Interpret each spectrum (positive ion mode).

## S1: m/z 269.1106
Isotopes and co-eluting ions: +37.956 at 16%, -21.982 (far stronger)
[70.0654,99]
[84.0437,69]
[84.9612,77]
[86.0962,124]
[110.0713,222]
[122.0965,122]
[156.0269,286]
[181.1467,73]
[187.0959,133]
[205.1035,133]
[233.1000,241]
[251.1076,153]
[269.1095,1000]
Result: Composition C10H18N2NaO5+; not identified further. A better scan would help confirm this. Eluted at 4.0 min. Energy setting: 32.

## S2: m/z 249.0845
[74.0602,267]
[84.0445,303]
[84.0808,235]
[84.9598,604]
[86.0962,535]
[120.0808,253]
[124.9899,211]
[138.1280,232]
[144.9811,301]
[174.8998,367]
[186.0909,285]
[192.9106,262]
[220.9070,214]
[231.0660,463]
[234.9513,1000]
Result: By mass alone: 120.0808 C8H10N+, 86.0962 C5H12N+, 84.0808 C5H10N+, 84.0445 C4H6NO+, 74.0602 C3H8NO+. Formula: undetermined. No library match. The spectrum may be mixed. Eluted at 4.0 min. Energy setting: 32.

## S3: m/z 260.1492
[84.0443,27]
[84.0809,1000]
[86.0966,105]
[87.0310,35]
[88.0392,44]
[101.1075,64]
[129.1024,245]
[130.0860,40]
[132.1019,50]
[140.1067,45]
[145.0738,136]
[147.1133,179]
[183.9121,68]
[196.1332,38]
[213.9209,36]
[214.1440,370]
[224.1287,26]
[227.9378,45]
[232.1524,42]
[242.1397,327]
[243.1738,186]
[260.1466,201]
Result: Best ion formula, uncertain: C12H22NO5+. (p = 0.74) The spectrum may be mixed. Eluted at 3.9 min. Energy setting: 32.
Assigned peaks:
- 260.1466: C12H22NO5+ (precursor)
- 242.1397: C12H20NO4+
- 214.1440: C11H20NO3+
- 140.1067: C8H14NO+
- 132.1019: C6H14NO2+
- 130.0860: C6H12NO2+
- 88.0392: C3H6NO2+
- 86.0966: C5H12N+
- 84.0809: C5H10N+

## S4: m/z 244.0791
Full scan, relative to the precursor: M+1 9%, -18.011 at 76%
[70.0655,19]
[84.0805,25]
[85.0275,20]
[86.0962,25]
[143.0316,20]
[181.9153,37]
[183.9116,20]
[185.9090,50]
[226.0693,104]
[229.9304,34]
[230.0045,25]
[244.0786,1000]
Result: [M+Na]+ of C8H15NO6; a weak lead is N-acetylglucosamine, CC(=O)NC1C(O)OC(CO)C(O)C1O or something close to it. Likely class: Organooxygen compounds. (p = 0.52). Eluted at 4.0 min. Energy setting: 32.
Possible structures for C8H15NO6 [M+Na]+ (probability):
- N-Acetyl-D-Mannosamine, CC(=O)NC(C=O)C(O)C(O)C(O)CO 0.14
- N-acetylglucosamine, CC(=O)NC1C(O)OC(CO)C(O)C1O 0.06
- something else 0.80
Assigned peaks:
- 244.0786: C8H15NNaO6+ (precursor)
- 226.0693: C8H13NNaO5+
- 143.0316: C4H8NaO4+
- 86.0962: C5H12N+
- 85.0275: C4H5O2+
- 84.0805: C5H10N+
- 70.0655: C4H8N+

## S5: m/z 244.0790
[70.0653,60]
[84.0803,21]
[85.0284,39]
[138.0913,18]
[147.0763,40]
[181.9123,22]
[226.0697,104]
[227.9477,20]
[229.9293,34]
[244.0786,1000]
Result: C8H15NNaO6+; most likely C8H15NO6 as [M+Na]+. No structure assigned. The spectrum may be mixed. Eluted at 4.1 min. Energy setting: 32.

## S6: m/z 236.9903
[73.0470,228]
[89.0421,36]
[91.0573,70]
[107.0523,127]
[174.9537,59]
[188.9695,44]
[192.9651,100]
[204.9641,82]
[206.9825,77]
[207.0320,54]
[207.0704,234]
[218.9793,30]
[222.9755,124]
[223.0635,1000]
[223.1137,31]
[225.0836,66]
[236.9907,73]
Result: Reads as siloxane background ion. (p = 0.95) The spectrum may be mixed. Eluted at 3.8 min. Energy setting: 32.

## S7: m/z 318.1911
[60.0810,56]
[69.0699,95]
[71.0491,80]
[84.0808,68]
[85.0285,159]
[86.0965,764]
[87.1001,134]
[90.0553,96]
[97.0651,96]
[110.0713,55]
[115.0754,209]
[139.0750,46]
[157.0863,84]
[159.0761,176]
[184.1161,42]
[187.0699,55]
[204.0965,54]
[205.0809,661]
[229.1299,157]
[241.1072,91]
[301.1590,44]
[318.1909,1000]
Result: A weak lead: CAR 8:1;O2, C15H27NO6, [M+H]+. (p = 0.57) The spectrum may be mixed. Eluted at 4.0 min. Energy setting: 32.
Assigned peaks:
- 318.1909: C15H28NO6+ (precursor)
- 241.1072: C12H17O5+
- 157.0863: C8H13O3+
- 139.0750: C8H11O2+
- 115.0754: C6H11O2+
- 97.0651: C6H9O+
- 90.0553: C3H8NO2+
- 86.0965: C5H12N+
- 85.0285: C4H5O2+
- 84.0808: C5H10N+
- 71.0491: C4H7O+
- 69.0699: C5H9+
- 60.0810: C3H10N+

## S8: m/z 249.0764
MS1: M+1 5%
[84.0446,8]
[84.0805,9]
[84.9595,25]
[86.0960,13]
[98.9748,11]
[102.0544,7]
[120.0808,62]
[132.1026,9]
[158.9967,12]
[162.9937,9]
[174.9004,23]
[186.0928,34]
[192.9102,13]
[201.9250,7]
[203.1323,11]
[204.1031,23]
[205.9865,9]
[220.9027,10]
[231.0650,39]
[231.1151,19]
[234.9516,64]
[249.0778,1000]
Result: Losses from the precursor: H2O to 231.0650. By mass alone: 86.0960 C5H12N+, 84.0805 C5H10N+, 84.0446 C4H6NO+. Formula: undetermined. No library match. Eluted at 4.0 min. Energy setting: 32.

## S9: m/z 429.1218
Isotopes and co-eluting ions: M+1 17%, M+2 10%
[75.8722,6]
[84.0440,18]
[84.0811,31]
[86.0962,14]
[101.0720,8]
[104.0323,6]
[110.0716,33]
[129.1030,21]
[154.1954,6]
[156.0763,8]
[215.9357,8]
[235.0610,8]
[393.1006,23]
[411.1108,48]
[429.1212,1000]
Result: Losses from the precursor: H2O to 411.1108, 2 H2O to 393.1006. By mass alone: 156.0763 C6H10N3O2+, 110.0716 C5H8N3+, 86.0962 C5H12N+, 84.0811 C5H10N+, 84.0440 C4H6NO+. Formula: undetermined. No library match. Eluted at 4.0 min. Energy setting: 32.

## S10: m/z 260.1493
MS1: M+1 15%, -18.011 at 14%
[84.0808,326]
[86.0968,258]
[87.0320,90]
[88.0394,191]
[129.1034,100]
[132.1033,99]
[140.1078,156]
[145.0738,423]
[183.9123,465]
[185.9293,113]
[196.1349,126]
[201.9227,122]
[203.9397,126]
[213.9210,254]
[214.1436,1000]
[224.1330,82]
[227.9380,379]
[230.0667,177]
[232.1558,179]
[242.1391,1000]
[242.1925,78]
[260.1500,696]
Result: Composition C12H22NO5+; not identified further. A better scan would help confirm this. (p = 0.96). Eluted at 4.0 min. Energy setting: 32.
Assigned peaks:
- 260.1500: C12H22NO5+ (precursor)
- 242.1391: C12H20NO4+
- 214.1436: C11H20NO3+
- 140.1078: C8H14NO+
- 88.0394: C3H6NO2+
- 86.0968: C5H12N+
- 84.0808: C5H10N+

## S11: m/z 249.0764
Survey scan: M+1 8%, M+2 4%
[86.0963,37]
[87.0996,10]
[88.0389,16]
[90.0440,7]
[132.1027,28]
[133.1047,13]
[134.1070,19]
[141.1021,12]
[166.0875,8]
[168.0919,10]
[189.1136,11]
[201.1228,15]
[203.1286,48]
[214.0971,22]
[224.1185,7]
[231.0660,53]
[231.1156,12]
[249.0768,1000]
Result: Losses from the precursor: H2O to 231.0660. By mass alone: 141.1021 C7H13N2O+, 88.0389 C3H6NO2+, 86.0963 C5H12N+. Formula: undetermined. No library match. Eluted at 3.9 min. Energy setting: 32.

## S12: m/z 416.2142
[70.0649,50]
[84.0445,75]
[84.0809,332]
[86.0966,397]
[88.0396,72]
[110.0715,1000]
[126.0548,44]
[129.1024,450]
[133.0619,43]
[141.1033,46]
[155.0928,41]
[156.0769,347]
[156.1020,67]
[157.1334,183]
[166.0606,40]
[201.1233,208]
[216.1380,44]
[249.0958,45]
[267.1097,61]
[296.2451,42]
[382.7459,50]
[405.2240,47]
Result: By mass alone: 157.1334 C8H17N2O+, 156.1020 C8H14NO2+, 156.0769 C6H10N3O2+, 129.1024 C6H13N2O+, 110.0715 C5H8N3+, 88.0396 C3H6NO2+, 86.0966 C5H12N+, 84.0809 C5H10N+, 84.0445 C4H6NO+. Ranked ion formulas (unconfirmed): C17H30N5O7+ 0.19. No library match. The spectrum may be mixed. Eluted at 4.1 min. Energy setting: 32.

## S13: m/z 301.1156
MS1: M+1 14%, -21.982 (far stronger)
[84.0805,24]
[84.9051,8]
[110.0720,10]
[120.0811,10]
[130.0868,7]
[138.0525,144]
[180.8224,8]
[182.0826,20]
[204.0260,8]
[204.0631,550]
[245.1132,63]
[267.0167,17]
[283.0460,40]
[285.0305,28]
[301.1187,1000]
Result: Ranked ion formulas (unconfirmed): C14H18N2NaO4+ 0.18. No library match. Eluted at 4.1 min. Energy setting: 32.

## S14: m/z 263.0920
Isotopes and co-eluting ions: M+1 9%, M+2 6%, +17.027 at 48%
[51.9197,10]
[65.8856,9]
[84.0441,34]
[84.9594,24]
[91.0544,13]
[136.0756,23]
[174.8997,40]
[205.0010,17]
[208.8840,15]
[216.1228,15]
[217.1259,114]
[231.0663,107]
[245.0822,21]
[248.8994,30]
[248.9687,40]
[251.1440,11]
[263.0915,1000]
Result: Losses from the precursor: H2O to 245.0822, CH4O to 231.0663. By mass alone: 91.0544 C7H7+, 84.0441 C4H6NO+. Formula: undetermined. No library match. Eluted at 3.9 min. Energy setting: 32.

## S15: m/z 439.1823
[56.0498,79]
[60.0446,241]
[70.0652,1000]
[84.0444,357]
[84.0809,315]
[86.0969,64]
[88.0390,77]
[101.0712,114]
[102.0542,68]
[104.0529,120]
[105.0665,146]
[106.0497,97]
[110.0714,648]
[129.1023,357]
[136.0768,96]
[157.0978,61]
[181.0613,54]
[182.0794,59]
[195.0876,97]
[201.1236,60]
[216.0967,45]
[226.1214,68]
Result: [M+H]+ of C19H26N4O8; a weak lead is Gln-Glu-Tyr, NC(=O)CCC(N)C(=O)NC(CCC(=O)O)C(=O)NC(Cc1ccc(O)cc1)C(=O)O or something close to it. A better scan would help confirm this. (p = 0.52). Eluted at 3.9 min. Energy setting: 32.
Possible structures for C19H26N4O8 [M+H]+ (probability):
- Gln-Glu-Tyr, NC(=O)CCC(N)C(=O)NC(CCC(=O)O)C(=O)NC(Cc1ccc(O)cc1)C(=O)O 0.37
- Glu-Gln-Tyr, NC(=O)CCC(NC(=O)C(N)CCC(=O)O)C(=O)NC(Cc1ccc(O)cc1)C(=O)O 0.14
- something else 0.49
Assigned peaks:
- 201.1236: C9H17N2O3+
- 195.0876: C8H11N4O2+
- 181.0613: C8H9N2O3+
- 157.0978: C7H13N2O2+
- 129.1023: C6H13N2O+
- 110.0714: C5H8N3+
- 106.0497: C3H8NO3+
- 105.0665: C3H9N2O2+
- 102.0542: C4H8NO2+
- 101.0712: C4H9N2O+
- 88.0390: C3H6NO2+
- 86.0969: C5H12N+
- 84.0809: C5H10N+
- 84.0444: C4H6NO+
- 70.0652: C4H8N+
- 60.0446: C2H6NO+
- 56.0498: C3H6N+

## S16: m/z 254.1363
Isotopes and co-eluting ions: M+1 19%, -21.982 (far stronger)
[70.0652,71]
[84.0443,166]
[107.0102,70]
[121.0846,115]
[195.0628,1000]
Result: Best ion formula, uncertain: C11H21NNaO4+. (p = 0.67). Eluted at 3.9 min. Energy setting: 32.
Assigned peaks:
- 195.0628: C8H12NaO4+
- 107.0102: C4H4NaO2+
- 84.0443: C4H6NO+
- 70.0652: C4H8N+

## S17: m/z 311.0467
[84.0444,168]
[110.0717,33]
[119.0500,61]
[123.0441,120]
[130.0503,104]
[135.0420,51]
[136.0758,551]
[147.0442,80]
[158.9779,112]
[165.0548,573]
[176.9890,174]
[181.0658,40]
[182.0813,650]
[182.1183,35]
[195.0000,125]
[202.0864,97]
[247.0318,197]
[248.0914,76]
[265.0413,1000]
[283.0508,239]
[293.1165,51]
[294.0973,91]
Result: Losses from the precursor: CH2O2 to 265.0413. By mass alone: 130.0503 C5H8NO3+, 84.0444 C4H6NO+. Formula: undetermined. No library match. The spectrum may be mixed. Eluted at 3.9 min. Energy setting: 32.

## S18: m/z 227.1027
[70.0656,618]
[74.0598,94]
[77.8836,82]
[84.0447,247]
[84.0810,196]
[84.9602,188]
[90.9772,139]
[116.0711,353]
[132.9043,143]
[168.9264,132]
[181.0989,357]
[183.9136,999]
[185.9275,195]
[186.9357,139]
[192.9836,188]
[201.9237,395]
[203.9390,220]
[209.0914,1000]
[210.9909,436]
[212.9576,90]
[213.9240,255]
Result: Best ion formula, uncertain: C10H15N2O4+. The spectrum may be mixed. Eluted at 4.0 min. Energy setting: 32.

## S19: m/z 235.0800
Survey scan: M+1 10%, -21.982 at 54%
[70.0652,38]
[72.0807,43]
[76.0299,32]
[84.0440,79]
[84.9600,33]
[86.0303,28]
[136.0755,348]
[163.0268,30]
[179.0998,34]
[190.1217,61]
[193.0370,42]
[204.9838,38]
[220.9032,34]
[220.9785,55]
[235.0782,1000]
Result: By mass alone: 84.0440 C4H6NO+, 72.0807 C4H10N+, 70.0652 C4H8N+. Formula: undetermined. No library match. Eluted at 3.9 min. Energy setting: 32.

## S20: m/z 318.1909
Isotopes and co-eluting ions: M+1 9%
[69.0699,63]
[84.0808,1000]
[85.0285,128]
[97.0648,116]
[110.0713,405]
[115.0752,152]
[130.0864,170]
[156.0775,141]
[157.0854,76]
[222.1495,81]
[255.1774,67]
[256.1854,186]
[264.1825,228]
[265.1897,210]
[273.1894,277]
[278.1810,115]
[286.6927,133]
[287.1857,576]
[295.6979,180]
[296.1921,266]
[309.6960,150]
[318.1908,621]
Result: Composition C15H28NO6+; not identified further. A better scan would help confirm this. Eluted at 4.0 min. Energy setting: 32.

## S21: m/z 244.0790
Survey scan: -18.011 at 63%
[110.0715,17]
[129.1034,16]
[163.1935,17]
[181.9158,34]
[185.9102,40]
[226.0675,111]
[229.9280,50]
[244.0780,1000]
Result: Composition C8H15NNaO6+; not identified further. A better scan would help confirm this. Eluted at 4.1 min. Energy setting: 32.

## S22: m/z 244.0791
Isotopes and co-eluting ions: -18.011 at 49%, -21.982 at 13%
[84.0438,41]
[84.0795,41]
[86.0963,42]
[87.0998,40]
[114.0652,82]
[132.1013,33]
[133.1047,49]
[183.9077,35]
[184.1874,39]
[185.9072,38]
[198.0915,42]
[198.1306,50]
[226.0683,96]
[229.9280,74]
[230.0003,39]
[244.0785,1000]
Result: Composition C8H15NNaO6+; not identified further. A better scan would help confirm this. Eluted at 3.9 min. Energy setting: 32.

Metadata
Source: Homo sapiens
Mass spectrometer: Thermo Q Exactive HF-X Orbitrap
Clinical group: normal semen quality
Material: seminal plasma
Birth outcome: Not-live birth
Run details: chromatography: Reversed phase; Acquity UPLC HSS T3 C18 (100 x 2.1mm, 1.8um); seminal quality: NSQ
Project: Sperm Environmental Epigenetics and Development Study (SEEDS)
